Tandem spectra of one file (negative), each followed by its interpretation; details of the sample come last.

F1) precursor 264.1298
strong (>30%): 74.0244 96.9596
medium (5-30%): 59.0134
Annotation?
Fragments with one fitting formula: 59.0134 C2H3O2-. Formula: undetermined. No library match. The spectrum may be mixed. Elutes at 6.3 min. CE 35.

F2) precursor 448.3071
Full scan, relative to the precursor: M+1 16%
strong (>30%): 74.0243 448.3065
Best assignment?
[M-H]- of C26H43NO5; probably Glycoursodeoxycholic acid, CC(CCC(=O)NCC(=O)O)C1CCC2C3C(O)CC4CC(O)CCC4(C)C3CCC12C or a near isomer. Likely class: Steroids and steroid derivatives. (p = 0.84). Elutes at 6.4 min. CE 35.
Structure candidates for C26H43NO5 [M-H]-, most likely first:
glycodeoxycholic acid, CC(CCC(=O)NCC(=O)O)C1CCC2C3CCC4CC(O)CCC4(C)C3CC(O)C12C: 0.30
Glycoursodeoxycholic acid, CC(CCC(=O)NCC(=O)O)C1CCC2C3C(O)CC4CC(O)CCC4(C)C3CCC12C: 0.17
Glycohyodeoxycholic acid, CC(CCC(=O)NCC(=O)O)C1CCC2C3CC(O)C4CC(O)CCC4(C)C3CCC12C: 0.15
none of these: 0.38
Peak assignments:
74.0243 C2H4NO2-
448.3065 C26H42NO5- precursor

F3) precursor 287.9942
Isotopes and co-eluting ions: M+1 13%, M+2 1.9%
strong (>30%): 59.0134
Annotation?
Fragments with one fitting formula: 59.0134 C2H3O2-. Ranked ion formulas (unconfirmed): C8H8N3O5P2- 0.48. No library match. Elutes at 6.5 min. CE 35.

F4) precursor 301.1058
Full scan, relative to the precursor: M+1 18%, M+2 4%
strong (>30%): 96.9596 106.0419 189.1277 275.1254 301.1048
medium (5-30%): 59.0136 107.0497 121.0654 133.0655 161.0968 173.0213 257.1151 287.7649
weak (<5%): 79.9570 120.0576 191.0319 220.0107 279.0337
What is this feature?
Ion C15H18NaO5-, likely [M+Na-2H]- of C15H20O5; structure open. Another ion of the same compound would help confirm this. (p = 0.85). Elutes at 6.6 min. CE 35.
Peak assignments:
59.0136 C2H3O2-
106.0419 C7H6O-•
107.0497 C7H7O-
121.0654 C8H9O-
133.0655 C9H9O-
161.0968 C11H13O-
173.0213 C8H6NaO3-
189.1277 C13H17O-
191.0319 C8H8NaO4-
257.1151 C14H18NaO3-
301.1048 C15H18NaO5- precursor

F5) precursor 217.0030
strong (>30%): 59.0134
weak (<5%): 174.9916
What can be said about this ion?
Fragments with one fitting formula: 59.0134 C2H3O2-. Ranked ion formulas (unconfirmed): C4H11O6P2- 0.14. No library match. The spectrum may be mixed. Elutes at 6.7 min. CE 35.

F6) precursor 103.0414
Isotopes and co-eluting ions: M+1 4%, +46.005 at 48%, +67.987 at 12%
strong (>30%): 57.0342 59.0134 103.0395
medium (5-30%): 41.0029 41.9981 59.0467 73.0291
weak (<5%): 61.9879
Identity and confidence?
Fragments with one fitting formula: 73.0291 C3H5O2-, 59.0134 C2H3O2-, 57.0342 C3H5O-, 41.0029 C2HO-. Formula: undetermined. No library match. Elutes at 7.2 min. CE 35.

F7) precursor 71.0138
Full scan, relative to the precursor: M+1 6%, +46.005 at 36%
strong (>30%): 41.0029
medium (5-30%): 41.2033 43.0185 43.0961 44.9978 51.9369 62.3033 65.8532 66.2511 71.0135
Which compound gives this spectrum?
Tentatively Acrylic acid, C=CC(=O)O (C3H4O2, [M-H]-). (p = 0.59). Elutes at 7.5 min. CE 35.
Structure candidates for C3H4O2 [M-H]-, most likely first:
Acrylic acid, C=CC(=O)O: 0.59
none of these: 0.41
Peak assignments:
41.0029 C2HO-
43.0185 C2H3O-
44.9978 CHO2-
71.0135 C3H3O2- precursor

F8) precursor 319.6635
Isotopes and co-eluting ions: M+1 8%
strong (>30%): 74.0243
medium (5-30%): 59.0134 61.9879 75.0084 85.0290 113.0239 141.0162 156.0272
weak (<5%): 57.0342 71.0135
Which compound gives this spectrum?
Fragments with one fitting formula: 113.0239 C5H5O3-, 85.0290 C4H5O2-, 75.0084 C2H3O3-, 74.0243 C2H4NO2-, 59.0134 C2H3O2-. Formula: undetermined. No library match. Elutes at 8.3 min. CE 35.

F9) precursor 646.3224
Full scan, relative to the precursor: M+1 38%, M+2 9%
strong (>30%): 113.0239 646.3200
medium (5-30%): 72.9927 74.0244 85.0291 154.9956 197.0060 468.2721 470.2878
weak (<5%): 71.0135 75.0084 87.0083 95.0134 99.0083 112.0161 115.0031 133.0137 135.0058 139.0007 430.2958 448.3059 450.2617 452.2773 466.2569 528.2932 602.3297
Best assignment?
Tentative composition C32H49NNaO11-. Another ion of the same compound would help confirm this. (p = 0.65). Elutes at 8.4 min. CE 35.
Peak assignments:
71.0135 C3H3O2-
72.9927 C2HO3-
74.0244 C2H4NO2-
75.0084 C2H3O3-
85.0291 C4H5O2-
87.0083 C3H3O3-
95.0134 C5H3O2-
99.0083 C4H3O3-
113.0239 C5H5O3-
115.0031 C4H3O4-
133.0137 C4H5O5-
135.0058 C5H4NaO3-
139.0007 C4H4NaO4-
154.9956 C4H4NaO5-
197.0060 C6H6NaO6-
448.3059 C26H42NO5-
450.2617 C26H37NNaO4-
602.3297 C31H49NNaO9-
646.3200 C32H49NNaO11- precursor

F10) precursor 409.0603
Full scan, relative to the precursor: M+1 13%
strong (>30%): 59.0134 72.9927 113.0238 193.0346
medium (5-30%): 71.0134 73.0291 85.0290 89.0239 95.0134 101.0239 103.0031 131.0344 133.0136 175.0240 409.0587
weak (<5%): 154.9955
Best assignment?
Ranked ion formulas (unconfirmed): C18H17O9S- 0.75. If right, neutral C18H18O9S, [M-H]-. Assuming C18H17O9S-: fragments: 193.0346 C6H9O7-, 175.0240 C6H7O6-, 133.0136 C4H5O5-, 131.0344 C5H7O4-, 113.0238 C5H5O3-, 103.0031 C3H3O4-, 101.0239 C4H5O3-, 95.0134 C5H3O2-, 89.0239 C3H5O3-, 85.0290 C4H5O2-, 73.0291 C3H5O2-, 72.9927 C2HO3-, 71.0134 C3H3O2-, 59.0134 C2H3O2-. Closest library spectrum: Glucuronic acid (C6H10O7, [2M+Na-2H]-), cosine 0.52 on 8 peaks; too weak to name it. Elutes at 8.9 min. CE 35.

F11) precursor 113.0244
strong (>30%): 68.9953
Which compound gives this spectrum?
Composition C5H5O3-; not identified further. Possibly formed in the source. Some main peaks are unassigned, so the spectrum may be mixed. The spectrum may be mixed. Elutes at 8.9 min. CE 35.

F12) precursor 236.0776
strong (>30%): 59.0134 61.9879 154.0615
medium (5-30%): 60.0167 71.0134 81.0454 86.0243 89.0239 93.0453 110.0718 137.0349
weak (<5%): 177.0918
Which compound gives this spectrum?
Tentative composition C8H14NO7-. (p = 0.74) The spectrum may be mixed. Elutes at 9.0 min. CE 35.
Peak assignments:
59.0134 C2H3O2-
71.0134 C3H3O2-
86.0243 C3H4NO2-
89.0239 C3H5O3-

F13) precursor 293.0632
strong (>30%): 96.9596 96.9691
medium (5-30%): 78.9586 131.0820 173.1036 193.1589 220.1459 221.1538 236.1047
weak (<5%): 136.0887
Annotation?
Fragments with one fitting formula: 173.1036 C6H13N4O2-, 131.0820 C5H11N2O2-. Formula: undetermined. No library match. The spectrum may be mixed. Elutes at 9.3 min. CE 35.

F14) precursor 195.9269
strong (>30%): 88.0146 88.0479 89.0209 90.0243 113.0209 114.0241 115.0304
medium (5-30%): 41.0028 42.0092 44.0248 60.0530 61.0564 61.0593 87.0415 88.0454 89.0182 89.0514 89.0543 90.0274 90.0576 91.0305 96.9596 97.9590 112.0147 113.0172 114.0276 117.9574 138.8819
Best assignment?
Formula: undetermined. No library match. The spectrum may be mixed. Elutes at 9.3 min. CE 35.

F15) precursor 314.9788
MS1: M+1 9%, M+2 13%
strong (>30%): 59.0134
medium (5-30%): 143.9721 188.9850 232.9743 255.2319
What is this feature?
Fragments with one fitting formula: 59.0134 C2H3O2-. Ranked ion formulas (unconfirmed): C12H3ClF3N2O3- 0.27. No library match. Elutes at 10.3 min. CE 35.

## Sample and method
Sample origin: Homo sapiens
Mass spectrometer: Thermo Orbitrap Fusion Lumos Tribrid
Preparation in this study: Bone marrow serum, untargeted LC-MS on Orbitrap Fusion Lumos, HILIC and reversed-phase columns, positive and negative ionisation.
Time: day 28 after CAR T infusion
Clinical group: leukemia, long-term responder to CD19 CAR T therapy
Treatment: CD19 CAR T cell therapy
Material: bone marrow serum
Method: HILIC negative
Data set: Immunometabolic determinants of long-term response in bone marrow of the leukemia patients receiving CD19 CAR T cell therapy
